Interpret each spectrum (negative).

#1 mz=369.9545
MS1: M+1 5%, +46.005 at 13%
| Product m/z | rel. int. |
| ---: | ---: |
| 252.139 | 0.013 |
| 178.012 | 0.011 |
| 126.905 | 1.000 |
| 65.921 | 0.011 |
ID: Likely inorganic or metal-containing ion. It comes off at 50.1 min. Collision energy 37.

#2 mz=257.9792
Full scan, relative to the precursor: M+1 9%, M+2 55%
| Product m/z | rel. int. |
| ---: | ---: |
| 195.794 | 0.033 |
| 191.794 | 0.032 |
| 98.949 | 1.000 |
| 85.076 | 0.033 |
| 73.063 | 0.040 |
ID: Likely inorganic or metal-containing ion. It comes off at 49.5 min. Collision energy 37.

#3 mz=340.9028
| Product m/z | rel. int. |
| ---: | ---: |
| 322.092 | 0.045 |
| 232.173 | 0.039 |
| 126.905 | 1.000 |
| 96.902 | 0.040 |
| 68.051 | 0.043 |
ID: Likely inorganic or metal-containing ion. It comes off at 49.8 min. Collision energy 37.

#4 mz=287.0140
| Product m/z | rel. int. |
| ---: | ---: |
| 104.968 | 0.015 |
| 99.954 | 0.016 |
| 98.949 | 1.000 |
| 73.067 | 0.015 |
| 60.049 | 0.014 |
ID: Likely inorganic or metal-containing ion. It comes off at 49.4 min. Collision energy 37.

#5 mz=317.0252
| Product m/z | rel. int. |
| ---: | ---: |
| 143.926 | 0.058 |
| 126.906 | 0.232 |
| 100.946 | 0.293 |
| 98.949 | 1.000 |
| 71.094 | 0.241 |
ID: Likely inorganic or metal-containing ion. The spectrum may be mixed. It comes off at 49.5 min. Collision energy 37.

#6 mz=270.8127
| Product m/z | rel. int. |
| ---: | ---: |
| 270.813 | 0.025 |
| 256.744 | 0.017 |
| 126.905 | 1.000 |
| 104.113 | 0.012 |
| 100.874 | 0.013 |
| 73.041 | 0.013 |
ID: Likely inorganic or metal-containing ion. It comes off at 50.5 min. Collision energy 37.

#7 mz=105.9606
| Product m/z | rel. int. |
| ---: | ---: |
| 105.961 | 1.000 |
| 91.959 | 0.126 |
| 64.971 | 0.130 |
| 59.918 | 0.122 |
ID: Tentative composition CNO3S-. It comes off at 49.3 min. Collision energy 37.

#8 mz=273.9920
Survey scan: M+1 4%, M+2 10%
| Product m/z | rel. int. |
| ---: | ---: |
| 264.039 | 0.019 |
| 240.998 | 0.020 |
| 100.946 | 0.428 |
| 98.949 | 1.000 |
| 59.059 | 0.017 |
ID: Likely inorganic or metal-containing ion. It comes off at 49.6 min. Collision energy 37.

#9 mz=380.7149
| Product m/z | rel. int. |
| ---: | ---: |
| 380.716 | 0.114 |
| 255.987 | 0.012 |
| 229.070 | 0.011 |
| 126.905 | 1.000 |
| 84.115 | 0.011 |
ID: Likely inorganic or metal-containing ion. It comes off at 49.5 min. Collision energy 37.

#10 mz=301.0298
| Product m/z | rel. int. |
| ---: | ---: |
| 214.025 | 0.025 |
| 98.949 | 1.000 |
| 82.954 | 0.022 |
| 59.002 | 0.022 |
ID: Likely inorganic or metal-containing ion. The spectrum may be mixed. It comes off at 49.5 min. Collision energy 37.

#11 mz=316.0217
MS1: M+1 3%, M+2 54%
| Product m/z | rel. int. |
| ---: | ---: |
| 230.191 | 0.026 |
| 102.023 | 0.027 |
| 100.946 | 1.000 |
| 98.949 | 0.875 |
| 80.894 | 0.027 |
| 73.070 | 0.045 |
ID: Likely inorganic or metal-containing ion. It comes off at 49.7 min. Collision energy 37.

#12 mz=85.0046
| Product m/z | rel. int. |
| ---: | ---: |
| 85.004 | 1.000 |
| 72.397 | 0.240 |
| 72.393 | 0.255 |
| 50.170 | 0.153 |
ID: Composition C2HN2O2-; not identified further. A better scan would help confirm this. It comes off at 50.6 min. Collision energy 37.

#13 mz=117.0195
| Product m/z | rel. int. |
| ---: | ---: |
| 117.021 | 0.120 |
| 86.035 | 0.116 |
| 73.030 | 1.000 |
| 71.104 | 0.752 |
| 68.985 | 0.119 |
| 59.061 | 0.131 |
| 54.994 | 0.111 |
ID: Ion C4H5O4-, likely [M-H]- of C4H6O4; structure open. Much of the strong signal is not assigned to this ion. It comes off at 50.3 min. Collision energy 37.

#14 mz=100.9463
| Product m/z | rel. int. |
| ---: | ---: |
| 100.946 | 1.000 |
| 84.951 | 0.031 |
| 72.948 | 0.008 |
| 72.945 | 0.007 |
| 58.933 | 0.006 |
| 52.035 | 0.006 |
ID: Likely inorganic or metal-containing ion. It comes off at 50.9 min. Collision energy 37.

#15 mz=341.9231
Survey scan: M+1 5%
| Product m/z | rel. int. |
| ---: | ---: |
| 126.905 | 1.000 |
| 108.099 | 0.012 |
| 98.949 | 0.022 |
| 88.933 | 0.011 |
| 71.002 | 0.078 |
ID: Likely inorganic or metal-containing ion. It comes off at 49.7 min. Collision energy 37.

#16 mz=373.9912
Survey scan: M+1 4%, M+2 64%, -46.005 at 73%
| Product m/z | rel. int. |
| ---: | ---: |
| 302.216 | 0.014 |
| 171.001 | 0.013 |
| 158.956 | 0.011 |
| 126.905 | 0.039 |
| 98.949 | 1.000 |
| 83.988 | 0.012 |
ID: Likely inorganic or metal-containing ion. It comes off at 49.2 min. Collision energy 37.

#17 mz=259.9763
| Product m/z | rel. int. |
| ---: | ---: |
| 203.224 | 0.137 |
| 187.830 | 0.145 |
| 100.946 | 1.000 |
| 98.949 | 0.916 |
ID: Likely inorganic or metal-containing ion. It comes off at 49.5 min. Collision energy 37.

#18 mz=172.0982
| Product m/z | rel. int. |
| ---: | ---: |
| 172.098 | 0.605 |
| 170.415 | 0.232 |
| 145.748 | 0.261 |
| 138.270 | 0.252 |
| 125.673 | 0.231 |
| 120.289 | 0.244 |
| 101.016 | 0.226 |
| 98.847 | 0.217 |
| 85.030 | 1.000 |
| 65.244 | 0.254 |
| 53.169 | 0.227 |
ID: Composition C8H14NO3-; not identified further. A better scan would help confirm this. Much of the strong signal is not assigned to this ion. It comes off at 49.5 min. Collision energy 37.

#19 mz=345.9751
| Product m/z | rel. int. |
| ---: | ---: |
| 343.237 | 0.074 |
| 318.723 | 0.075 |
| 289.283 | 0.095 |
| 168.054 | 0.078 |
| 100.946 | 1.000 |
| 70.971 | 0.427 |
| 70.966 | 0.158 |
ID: Likely inorganic or metal-containing ion. It comes off at 49.5 min. Collision energy 37.

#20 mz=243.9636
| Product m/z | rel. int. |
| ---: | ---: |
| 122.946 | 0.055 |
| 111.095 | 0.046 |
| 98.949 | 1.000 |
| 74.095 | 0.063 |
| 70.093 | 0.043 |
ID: Likely inorganic or metal-containing ion. It comes off at 49.5 min. Collision energy 37.

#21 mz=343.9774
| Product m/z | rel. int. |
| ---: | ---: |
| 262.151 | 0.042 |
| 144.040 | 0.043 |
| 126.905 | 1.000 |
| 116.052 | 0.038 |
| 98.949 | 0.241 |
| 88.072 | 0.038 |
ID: Likely inorganic or metal-containing ion. The spectrum may be mixed. It comes off at 50.3 min. Collision energy 37.

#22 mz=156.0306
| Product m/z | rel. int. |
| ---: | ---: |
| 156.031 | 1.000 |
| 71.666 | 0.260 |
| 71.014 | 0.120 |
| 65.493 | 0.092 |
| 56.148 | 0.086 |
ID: Composition C6H6NO4-; not identified further. A better scan would help confirm this. It comes off at 50.0 min. Collision energy 37.

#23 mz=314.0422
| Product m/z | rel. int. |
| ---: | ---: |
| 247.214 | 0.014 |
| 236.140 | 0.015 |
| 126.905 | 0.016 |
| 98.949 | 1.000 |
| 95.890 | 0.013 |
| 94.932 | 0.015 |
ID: Likely inorganic or metal-containing ion. The spectrum may be mixed. It comes off at 49.5 min. Collision energy 37.

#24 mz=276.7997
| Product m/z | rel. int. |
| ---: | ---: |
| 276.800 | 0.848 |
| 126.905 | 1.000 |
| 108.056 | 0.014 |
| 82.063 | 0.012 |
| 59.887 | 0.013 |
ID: Likely inorganic or metal-containing ion. It comes off at 49.6 min. Collision energy 37.

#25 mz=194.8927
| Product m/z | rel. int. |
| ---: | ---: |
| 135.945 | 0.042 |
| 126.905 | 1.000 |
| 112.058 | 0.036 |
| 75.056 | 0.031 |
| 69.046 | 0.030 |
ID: Likely inorganic or metal-containing ion. It comes off at 50.7 min. Collision energy 37.

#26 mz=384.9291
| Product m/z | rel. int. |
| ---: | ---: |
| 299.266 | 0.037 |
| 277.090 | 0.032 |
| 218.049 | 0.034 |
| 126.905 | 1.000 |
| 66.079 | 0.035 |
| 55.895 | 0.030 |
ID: Likely inorganic or metal-containing ion. It comes off at 49.8 min. Collision energy 37.

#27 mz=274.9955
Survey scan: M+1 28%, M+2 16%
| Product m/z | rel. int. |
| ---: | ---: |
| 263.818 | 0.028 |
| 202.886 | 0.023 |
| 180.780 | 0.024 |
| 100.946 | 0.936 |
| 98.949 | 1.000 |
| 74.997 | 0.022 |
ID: Likely inorganic or metal-containing ion. It comes off at 49.4 min. Collision energy 37.

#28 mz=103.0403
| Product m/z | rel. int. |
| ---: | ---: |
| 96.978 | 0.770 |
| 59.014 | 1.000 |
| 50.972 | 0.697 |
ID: Composition C4H7O3-; not identified further. It comes off at 50.9 min. Collision energy 37.

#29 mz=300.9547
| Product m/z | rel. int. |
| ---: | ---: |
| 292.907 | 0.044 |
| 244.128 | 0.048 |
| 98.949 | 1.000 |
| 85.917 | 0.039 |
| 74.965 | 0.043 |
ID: Likely inorganic or metal-containing ion. It comes off at 49.3 min. Collision energy 37.

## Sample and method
Organism: Mus musculus
MS platform: Thermo Q Exactive Plus Orbitrap
Preparation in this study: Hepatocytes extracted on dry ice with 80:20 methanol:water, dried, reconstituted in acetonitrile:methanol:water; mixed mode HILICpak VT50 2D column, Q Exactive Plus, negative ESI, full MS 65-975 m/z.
Sample: treatment: 5 mM glutamine resupply after glutamine-free medium; material: primary hepatocytes; time: 60 min after glutamine; genotype: GLS2 knockout; chromatography: Other; HILICpak VT50 2D column (150 mm x 2.0 mm, 5 µm particle size, Shodex, Japan)
Dataset: GLS2KO vs WT mouse hepatocytes
Accession: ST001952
